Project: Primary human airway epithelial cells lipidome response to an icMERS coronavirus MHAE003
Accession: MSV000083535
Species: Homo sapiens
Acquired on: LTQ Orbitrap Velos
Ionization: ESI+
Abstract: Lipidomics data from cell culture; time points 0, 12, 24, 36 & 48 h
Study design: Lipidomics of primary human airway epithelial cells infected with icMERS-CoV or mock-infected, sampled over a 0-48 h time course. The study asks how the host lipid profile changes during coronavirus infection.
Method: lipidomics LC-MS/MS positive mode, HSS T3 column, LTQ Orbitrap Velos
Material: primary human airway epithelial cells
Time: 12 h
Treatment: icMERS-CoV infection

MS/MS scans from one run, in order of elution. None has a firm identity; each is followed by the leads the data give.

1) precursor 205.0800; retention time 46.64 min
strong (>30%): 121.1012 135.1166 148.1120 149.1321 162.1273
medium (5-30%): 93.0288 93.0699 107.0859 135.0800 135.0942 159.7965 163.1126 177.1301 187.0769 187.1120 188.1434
Small ions: 93.0699 C7H9+. No confident formula. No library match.

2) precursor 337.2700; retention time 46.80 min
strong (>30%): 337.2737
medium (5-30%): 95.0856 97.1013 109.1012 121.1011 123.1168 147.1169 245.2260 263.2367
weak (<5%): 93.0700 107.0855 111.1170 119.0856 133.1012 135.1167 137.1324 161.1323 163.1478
Small ions: 137.1324 C10H17+, 135.1167 C10H15+, 133.1012 C10H13+, 123.1168 C9H15+, 121.1011 C9H13+, 119.0856 C9H11+, 111.1170 C8H15+, 109.1012 C8H13+, 107.0855 C8H11+, 97.1013 C7H13+, 95.0856 C7H11+, 93.0700 C7H9+. Formula candidates: C19H38NaO3+ (score 0.09, explains 100%). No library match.

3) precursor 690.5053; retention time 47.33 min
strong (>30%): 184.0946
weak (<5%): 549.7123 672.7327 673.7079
Ion formula probably C37H73NO8P+. A better scan would help confirm this.
